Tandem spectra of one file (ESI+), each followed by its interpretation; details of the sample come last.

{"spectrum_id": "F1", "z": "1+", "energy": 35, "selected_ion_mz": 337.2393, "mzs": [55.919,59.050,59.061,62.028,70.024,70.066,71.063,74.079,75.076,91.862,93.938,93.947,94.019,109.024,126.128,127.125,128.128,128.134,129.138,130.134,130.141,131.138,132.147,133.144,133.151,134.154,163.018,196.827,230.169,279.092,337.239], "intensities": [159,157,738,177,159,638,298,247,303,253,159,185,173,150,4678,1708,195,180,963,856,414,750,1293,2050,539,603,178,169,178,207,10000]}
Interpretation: Fragments with one fitting formula: 133.144 C5H17N4+, 126.128 C8H16N+. It comes off at 183 s.

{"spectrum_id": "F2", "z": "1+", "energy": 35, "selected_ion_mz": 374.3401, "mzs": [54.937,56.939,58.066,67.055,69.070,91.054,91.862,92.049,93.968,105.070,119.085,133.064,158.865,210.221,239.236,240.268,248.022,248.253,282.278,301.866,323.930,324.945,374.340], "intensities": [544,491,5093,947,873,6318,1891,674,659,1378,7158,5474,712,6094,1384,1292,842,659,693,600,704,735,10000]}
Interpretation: Best ion formula, uncertain: C25H44NO+. This spectrum alone may not be enough to confirm it. It comes off at 176 s.
Peak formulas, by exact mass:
  58.066 C3H8N+
  67.055 C5H7+
  69.070 C5H9+
  91.054 C7H7+
  92.049 C6H6N+
  105.070 C8H9+
  119.085 C9H11+
  133.064 C9H9O+
  210.221 C14H28N+
  239.236 C16H31O+
  240.268 C16H34N+
  282.278 C18H36NO+
  374.340 C25H44NO+ precursor

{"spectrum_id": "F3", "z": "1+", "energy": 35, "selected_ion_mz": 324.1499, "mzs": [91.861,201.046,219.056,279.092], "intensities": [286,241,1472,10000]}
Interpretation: Best ion formula, uncertain: C20H23NOP+. It comes off at 194 s.
Peak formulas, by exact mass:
  279.092 C18H16OP+

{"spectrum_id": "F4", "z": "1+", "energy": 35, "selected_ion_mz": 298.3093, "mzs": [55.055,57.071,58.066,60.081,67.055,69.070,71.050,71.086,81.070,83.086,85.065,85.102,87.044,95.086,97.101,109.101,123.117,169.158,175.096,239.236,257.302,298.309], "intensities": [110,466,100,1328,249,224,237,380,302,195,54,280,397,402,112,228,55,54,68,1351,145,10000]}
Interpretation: C19H40NO+; most likely C19H40NO as [M]+. No structure assigned. It comes off at 174 s.
Peak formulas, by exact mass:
  55.055 C4H7+
  57.071 C4H9+
  58.066 C3H8N+
  60.081 C3H10N+
  67.055 C5H7+
  69.070 C5H9+
  71.050 C4H7O+
  71.086 C5H11+
  81.070 C6H9+
  83.086 C6H11+
  85.065 C5H9O+
  85.102 C6H13+
  95.086 C7H11+
  97.101 C7H13+
  109.101 C8H13+
  123.117 C9H15+
  239.236 C16H31O+
  298.309 C19H40NO+ precursor
Possible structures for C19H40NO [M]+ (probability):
  0.15 CCCCCCCCCCCCC(=O)CCC[N+](C)(C)C (in silico)
  0.05 trimethyl(5-oxohexadecyl)azanium, CCCCCCCCCCCC(=O)CCCC[N+](C)(C)C
  0.80 none of these

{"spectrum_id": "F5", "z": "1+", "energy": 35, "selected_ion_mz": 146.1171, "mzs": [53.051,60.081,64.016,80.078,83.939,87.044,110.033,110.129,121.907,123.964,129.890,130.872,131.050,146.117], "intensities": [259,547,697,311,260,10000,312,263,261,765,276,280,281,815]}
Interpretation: Likely Acetylcholine, CC(=O)OCC[N+](C)(C)C (C7H16NO2, [M]+). A better scan would help confirm this. It comes off at 193 s.
Peak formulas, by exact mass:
  60.081 C3H10N+ protonated trimethylamine
  87.044 C4H7O2+ (piece *CCOC(C)=O)
  146.117 C7H16NO2+ precursor
Possible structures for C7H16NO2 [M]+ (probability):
  0.74 Acetylcholine, CC(=O)OCC[N+](C)(C)C
  0.26 none of these

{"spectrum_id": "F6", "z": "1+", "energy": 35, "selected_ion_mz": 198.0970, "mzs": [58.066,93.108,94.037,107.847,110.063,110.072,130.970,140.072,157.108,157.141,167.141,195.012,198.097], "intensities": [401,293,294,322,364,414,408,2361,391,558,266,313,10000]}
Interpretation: Fragments with one fitting formula: 110.072 C5H8N3+. Often a marker: 110.072 (histidine immonium); isomers are possible. It comes off at 189 s.

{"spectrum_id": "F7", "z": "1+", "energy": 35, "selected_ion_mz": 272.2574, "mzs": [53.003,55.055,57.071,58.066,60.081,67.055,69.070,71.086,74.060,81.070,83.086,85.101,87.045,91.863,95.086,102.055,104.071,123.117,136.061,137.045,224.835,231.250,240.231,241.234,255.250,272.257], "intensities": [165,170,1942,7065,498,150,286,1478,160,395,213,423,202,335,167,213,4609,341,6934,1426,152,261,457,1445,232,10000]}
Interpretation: [M+H]+ of C16H33NO2; a weak lead is 2-(Dodecyldimethylammonio)acetate, CCCCCCCCCCCC[N+](C)(C)CC(=O)[O-] or something close to it. The spectrum may be mixed. It comes off at 180 s.
Peak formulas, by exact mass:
  57.071 C4H9+
  58.066 C3H8N+
  60.081 C3H10N+
  69.070 C5H9+
  71.086 C5H11+
  81.070 C6H9+
  85.101 C6H13+
  104.071 C4H10NO2+
  123.117 C9H15+
  240.231 C15H30NO+
  272.257 C16H34NO2+ precursor
Possible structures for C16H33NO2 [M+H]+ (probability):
  0.63 2-(Dodecyldimethylammonio)acetate, CCCCCCCCCCCC[N+](C)(C)CC(=O)[O-]
  0.37 none of these

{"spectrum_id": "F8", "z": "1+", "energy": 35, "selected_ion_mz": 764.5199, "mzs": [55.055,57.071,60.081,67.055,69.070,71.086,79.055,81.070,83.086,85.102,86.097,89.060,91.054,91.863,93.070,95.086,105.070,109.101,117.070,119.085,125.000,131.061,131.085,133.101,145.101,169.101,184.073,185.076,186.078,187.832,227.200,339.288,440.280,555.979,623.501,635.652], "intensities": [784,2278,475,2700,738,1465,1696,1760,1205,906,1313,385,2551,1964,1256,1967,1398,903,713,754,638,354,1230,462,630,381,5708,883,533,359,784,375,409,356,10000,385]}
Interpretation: Best ion formula, uncertain: C43H75NO8P+. Likely class: Glycerophospholipids. It comes off at 191 s.
Peak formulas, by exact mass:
  55.055 C4H7+
  57.071 C4H9+
  60.081 C3H10N+
  67.055 C5H7+
  69.070 C5H9+
  71.086 C5H11+
  79.055 C6H7+
  81.070 C6H9+
  83.086 C6H11+
  85.102 C6H13+
  86.097 C5H12N+
  91.054 C7H7+
  93.070 C7H9+
  95.086 C7H11+
  105.070 C8H9+
  109.101 C8H13+
  117.070 C9H9+
  119.085 C9H11+
  125.000 C2H6O4P+
  131.085 C10H11+
  133.101 C10H13+
  145.101 C11H13+
  184.073 C5H15NO4P+
  227.200 C14H27O2+
  440.280 C27H38NO4+

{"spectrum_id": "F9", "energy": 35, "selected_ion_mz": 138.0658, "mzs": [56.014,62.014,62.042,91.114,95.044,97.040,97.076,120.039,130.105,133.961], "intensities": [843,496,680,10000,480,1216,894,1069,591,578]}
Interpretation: Best ion formula, uncertain: C6H8N3O+. This spectrum alone may not be enough to confirm it. The spectrum may be mixed. It comes off at 180 s.

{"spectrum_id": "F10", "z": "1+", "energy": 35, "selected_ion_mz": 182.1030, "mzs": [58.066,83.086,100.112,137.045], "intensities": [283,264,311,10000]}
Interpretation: Mass differences fit C2H7N to 137.045. Fragments with one fitting formula: 137.045 C5H5N4O+. It comes off at 190 s.

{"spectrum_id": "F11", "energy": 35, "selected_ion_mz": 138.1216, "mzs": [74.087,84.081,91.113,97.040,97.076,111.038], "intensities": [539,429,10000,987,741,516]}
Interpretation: No annotation. The spectrum may be mixed. It comes off at 175 s.

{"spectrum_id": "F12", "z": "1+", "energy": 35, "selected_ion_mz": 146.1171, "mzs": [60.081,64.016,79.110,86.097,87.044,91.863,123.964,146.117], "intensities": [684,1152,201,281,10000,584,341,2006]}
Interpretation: Tentatively Acetylcholine, CC(=O)OCC[N+](C)(C)C (C7H16NO2, [M]+). Likely class: Organonitrogen compounds. It comes off at 181 s.
Peak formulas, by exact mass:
  60.081 C3H10N+
  87.044 C4H7O2+
  146.117 C7H16NO2+ precursor
Possible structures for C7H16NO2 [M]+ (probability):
  0.51 Acetylcholine, CC(=O)OCC[N+](C)(C)C
  0.05 Deoxycarnitine, C[N+](C)(C)CCCC(=O)O
  0.44 none of these

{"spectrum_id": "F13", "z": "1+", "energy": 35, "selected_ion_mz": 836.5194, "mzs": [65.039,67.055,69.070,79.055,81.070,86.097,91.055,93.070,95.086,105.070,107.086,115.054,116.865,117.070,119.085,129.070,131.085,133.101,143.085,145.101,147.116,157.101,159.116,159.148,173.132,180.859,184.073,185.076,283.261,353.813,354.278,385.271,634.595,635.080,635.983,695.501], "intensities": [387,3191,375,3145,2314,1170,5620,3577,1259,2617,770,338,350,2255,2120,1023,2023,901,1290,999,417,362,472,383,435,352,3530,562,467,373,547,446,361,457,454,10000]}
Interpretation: Ion formula C49H75NO8P+; adduct and structure open. Likely class: Glycerophospholipids. It comes off at 185 s.
Peak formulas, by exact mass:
  67.055 C5H7+
  79.055 C6H7+
  81.070 C6H9+
  86.097 C5H12N+
  91.055 C7H7+
  93.070 C7H9+
  95.086 C7H11+
  105.070 C8H9+
  107.086 C8H11+
  117.070 C9H9+
  119.085 C9H11+
  129.070 C10H9+
  131.085 C10H11+
  133.101 C10H13+
  143.085 C11H11+
  145.101 C11H13+
  147.116 C11H15+
  159.116 C12H15+
  173.132 C13H17+
  184.073 C5H15NO4P+
  354.278 C24H36NO+
  385.271 C18H42O6P+

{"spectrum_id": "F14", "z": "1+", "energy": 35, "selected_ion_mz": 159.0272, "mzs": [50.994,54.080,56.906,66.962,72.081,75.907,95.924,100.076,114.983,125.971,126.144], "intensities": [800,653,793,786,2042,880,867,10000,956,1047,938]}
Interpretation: Best ion formula, uncertain: C5H4N4NaO+. This ion alone may not settle the call. Much of the strong signal is not assigned to this ion. It comes off at 172 s.

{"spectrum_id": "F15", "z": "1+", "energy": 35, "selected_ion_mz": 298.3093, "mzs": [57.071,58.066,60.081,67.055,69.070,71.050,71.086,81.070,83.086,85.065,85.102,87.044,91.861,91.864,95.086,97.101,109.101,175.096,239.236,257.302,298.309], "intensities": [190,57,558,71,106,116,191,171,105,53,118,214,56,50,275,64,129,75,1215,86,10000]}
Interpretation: C19H40NO+; most likely C19H40NO as [M]+. No structure assigned. It comes off at 186 s.
Peak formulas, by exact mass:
  57.071 C4H9+
  58.066 C3H8N+
  60.081 C3H10N+
  67.055 C5H7+
  69.070 C5H9+
  71.050 C4H7O+
  71.086 C5H11+
  81.070 C6H9+
  83.086 C6H11+
  85.065 C5H9O+
  85.102 C6H13+
  95.086 C7H11+
  97.101 C7H13+
  109.101 C8H13+
  239.236 C16H31O+
  298.309 C19H40NO+ precursor
Possible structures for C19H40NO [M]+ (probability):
  0.15 CCCCCCCCCCCCC(=O)CCC[N+](C)(C)C (in silico)
  0.05 trimethyl(5-oxohexadecyl)azanium, CCCCCCCCCCCC(=O)CCCC[N+](C)(C)C
  0.80 none of these

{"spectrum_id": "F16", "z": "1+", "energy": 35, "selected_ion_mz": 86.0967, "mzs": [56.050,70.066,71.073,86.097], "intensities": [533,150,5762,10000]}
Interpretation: Best ion formula, uncertain: C5H12N+. It comes off at 188 s.
Peak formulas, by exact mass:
  56.050 C3H6N+
  86.097 C5H12N+ precursor
Possible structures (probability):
  0.17 n,n,n-trimethylethenaminium, C=C[N+](C)(C)C as [M]+
  0.07 diethyl(methanidylidene)azanium, [CH-]=[N+](CC)CC as [M+H]+
  0.03 N-ethenyl-N-methylethanamine, C=CN(C)CC as [M+H]+
  0.73 none of these

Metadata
Mass spectrometer: Thermo Q Exactive Orbitrap
Method: HILIC, positive ion mode
Run type: pooled QC
This injection: material: Eye tissue; sample source: Tectum; chromatography: HILIC; Thermo Accucore Amide HILIC (150 x 2.1mm, 2.6um)
Dataset: Metabolomic analysis of Axon Regeneration in Xenopus laevis Tectum
Repository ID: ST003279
